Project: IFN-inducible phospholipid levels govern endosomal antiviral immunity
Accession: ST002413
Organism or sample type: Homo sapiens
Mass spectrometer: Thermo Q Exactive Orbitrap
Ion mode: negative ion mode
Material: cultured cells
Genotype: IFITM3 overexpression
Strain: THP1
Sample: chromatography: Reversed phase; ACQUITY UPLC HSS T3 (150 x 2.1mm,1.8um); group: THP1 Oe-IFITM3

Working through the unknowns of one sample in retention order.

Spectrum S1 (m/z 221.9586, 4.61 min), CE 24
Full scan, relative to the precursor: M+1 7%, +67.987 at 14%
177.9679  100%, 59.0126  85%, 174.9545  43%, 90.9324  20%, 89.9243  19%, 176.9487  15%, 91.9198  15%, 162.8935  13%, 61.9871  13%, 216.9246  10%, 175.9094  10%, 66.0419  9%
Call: Likely inorganic or metal-containing ion.

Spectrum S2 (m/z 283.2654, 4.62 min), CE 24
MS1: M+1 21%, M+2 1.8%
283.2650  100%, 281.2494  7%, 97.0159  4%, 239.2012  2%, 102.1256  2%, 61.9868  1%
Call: The ion is C18H35O2-.

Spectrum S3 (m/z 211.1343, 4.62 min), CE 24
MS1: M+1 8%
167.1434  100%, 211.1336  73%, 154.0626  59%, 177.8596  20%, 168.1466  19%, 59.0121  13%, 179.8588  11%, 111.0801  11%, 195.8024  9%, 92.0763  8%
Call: Precursor loses CO2 to 167.1434. No confident formula. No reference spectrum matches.

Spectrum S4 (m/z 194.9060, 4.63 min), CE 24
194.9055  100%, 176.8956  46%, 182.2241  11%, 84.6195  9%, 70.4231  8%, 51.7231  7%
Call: Likely inorganic or metal-containing ion. A better scan would help confirm this.

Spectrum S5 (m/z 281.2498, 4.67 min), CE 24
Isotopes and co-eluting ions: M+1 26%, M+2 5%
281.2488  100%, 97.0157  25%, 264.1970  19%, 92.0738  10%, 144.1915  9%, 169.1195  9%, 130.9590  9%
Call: Tentative composition C18H33O2-.

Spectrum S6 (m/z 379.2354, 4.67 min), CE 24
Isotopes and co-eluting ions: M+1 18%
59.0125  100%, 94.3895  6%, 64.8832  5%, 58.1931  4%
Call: Tentative composition C18H35O8-. A better scan would help confirm this.

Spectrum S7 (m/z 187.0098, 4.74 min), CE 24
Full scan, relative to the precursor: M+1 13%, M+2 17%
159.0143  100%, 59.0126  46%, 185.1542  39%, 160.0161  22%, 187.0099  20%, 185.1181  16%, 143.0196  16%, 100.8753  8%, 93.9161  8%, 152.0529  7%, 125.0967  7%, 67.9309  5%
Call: Precursor loses CO to 159.0143, CO2 to 143.0196. No confident formula. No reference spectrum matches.

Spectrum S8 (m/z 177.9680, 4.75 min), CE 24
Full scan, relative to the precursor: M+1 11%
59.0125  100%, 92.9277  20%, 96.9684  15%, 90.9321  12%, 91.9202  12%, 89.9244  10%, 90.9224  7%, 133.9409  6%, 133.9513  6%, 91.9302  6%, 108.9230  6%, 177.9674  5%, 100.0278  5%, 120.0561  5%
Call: Likely inorganic or metal-containing ion.

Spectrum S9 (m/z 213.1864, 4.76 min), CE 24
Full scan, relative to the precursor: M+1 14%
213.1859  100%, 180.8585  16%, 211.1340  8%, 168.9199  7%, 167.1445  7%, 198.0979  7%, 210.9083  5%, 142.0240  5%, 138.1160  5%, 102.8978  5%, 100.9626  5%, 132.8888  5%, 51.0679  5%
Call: Tentative composition C13H25O2-. A better scan would help confirm this.

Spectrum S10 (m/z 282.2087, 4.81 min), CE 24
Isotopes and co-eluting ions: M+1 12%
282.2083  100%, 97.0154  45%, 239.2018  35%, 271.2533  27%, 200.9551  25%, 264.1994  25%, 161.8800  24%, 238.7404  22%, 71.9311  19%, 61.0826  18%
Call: Tentative composition C16H28NO3-. A better scan would help confirm this.

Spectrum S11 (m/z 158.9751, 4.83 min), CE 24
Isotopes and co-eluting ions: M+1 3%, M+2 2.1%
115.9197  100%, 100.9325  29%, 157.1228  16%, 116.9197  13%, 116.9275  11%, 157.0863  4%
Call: Likely inorganic or metal-containing ion.

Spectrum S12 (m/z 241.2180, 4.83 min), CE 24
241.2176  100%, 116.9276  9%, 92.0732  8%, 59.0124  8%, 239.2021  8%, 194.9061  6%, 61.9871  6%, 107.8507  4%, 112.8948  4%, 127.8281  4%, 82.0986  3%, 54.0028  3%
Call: Tentative composition C15H29O2-. A better scan would help confirm this. The spectrum may be mixed.

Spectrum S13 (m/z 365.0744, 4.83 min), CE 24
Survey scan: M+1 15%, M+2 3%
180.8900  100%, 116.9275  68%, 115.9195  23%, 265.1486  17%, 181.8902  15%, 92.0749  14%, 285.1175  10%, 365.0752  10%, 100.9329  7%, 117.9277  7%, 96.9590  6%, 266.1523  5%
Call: Likely inorganic or metal-containing ion.

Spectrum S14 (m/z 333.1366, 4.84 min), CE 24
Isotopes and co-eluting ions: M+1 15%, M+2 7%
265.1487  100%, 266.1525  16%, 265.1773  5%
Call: [M-H+HCOONa]- of C12H26O4S; probably Dodecyl sulfate, CCCCCCCCCCCCOS(=O)(=O)O or a near isomer. This ion alone may not settle the call.
Peak assignments: 265.1487 = C12H25O4S- loss of CHNaO2

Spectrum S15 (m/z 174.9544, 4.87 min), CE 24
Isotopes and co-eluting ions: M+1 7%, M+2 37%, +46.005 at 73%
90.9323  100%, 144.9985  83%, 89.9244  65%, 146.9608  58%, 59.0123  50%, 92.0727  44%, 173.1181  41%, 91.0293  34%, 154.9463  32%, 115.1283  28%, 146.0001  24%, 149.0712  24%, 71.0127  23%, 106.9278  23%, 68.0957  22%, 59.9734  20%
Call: Likely inorganic or metal-containing ion.
